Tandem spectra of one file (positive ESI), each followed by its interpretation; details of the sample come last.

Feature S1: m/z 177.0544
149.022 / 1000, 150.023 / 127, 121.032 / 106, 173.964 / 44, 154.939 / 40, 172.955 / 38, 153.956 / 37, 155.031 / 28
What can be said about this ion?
Losses from the precursor: C2H4 to 149.022. The ion is C10H9O3+. This scan alone may not settle the call. Estimated probability 0.98. RT = 271 s.
Chance of each structure for C10H10O4 [M+H-H2O]+: 32% Monoethyl phthalate, CCOC(=O)c1ccccc1C(=O)O; 68% none of these

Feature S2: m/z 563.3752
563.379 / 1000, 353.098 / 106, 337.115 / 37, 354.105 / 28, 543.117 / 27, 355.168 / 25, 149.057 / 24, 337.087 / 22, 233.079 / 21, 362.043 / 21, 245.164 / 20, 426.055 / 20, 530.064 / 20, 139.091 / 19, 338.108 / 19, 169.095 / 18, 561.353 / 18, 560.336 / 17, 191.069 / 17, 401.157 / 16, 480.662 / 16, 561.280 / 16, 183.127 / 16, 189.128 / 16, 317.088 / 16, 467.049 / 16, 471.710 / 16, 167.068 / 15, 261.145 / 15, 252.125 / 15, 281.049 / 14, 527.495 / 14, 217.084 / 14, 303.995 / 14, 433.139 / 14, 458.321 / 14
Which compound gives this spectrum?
Best ion formula, uncertain: C27H56NaO10+. Another ion of the same compound would help confirm this. RT = 274 s

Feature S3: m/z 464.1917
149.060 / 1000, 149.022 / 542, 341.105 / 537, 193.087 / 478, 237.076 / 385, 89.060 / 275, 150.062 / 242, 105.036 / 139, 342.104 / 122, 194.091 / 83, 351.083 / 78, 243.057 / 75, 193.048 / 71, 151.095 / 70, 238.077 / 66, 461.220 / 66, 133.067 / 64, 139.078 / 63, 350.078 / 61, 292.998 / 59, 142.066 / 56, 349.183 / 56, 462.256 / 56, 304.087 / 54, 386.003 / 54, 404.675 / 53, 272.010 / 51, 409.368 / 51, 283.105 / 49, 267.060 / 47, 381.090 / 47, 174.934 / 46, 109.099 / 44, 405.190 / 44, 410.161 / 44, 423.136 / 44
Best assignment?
The ion is C23H30NO9+. This scan alone may not settle the call. RT = 266 s

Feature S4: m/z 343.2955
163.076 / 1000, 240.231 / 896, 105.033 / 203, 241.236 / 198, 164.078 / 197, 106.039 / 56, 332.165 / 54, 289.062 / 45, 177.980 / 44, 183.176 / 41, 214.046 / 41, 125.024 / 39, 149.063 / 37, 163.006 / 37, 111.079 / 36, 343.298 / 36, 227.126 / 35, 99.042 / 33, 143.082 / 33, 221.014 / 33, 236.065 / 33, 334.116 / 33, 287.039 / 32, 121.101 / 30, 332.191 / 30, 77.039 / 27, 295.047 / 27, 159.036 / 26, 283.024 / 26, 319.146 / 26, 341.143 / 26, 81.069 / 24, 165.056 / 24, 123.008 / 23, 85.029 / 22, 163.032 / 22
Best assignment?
Best ion formula, uncertain: C19H39N2O3+. This scan alone may not settle the call. Estimated probability 0.87. RT = 269 s

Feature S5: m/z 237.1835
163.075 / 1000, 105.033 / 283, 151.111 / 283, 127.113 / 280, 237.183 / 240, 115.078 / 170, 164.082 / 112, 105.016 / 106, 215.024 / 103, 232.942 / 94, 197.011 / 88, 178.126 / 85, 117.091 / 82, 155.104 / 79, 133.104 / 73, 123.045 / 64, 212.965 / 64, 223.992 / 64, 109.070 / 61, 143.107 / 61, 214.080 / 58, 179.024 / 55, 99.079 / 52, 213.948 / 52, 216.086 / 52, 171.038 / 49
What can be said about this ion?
The ion is C15H25O2+. This scan alone may not settle the call. Some main peaks are unassigned, so the spectrum may be mixed. RT = 278 s

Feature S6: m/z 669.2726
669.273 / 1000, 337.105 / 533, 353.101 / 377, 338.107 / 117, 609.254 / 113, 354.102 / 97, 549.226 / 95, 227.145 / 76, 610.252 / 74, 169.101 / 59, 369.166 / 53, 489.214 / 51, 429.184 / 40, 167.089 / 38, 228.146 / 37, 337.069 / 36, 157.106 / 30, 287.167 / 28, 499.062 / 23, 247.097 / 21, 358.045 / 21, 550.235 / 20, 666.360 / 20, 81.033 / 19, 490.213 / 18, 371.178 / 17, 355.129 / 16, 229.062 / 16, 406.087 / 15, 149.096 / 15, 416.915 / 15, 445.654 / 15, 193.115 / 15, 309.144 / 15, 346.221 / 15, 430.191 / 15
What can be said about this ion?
Best ion formula, uncertain: C30H46NaO15+. This scan alone may not settle the call. Estimated probability 0.81. RT = 275 s

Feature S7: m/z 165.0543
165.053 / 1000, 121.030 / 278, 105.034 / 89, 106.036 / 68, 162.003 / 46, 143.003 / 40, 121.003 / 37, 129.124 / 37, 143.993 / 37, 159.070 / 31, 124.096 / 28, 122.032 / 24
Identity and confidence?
Losses from the precursor: C2H4O2 to 105.034. The ion is C9H9O3+. This scan alone may not settle the call. RT = 273 s

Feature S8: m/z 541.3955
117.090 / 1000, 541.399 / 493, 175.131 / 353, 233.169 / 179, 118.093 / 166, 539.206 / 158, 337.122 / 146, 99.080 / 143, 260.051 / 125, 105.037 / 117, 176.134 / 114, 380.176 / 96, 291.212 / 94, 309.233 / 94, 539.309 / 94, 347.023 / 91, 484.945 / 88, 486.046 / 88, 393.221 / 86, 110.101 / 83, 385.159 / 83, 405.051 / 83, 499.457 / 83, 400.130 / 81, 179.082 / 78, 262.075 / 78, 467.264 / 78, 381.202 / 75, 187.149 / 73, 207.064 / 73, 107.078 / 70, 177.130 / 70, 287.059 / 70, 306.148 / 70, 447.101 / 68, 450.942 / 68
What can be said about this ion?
Peaks explained: 291.212 C22H27+, 187.149 C14H19+, 99.080 C6H11O+. The ion is C27H57O10+. RT = 274 s

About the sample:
Sample origin: Homo sapiens
Mass spectrometer: maXis
This injection: material: feces
Study: Danone fermentation study
Keywords: fecal, fermentation, fermented foods
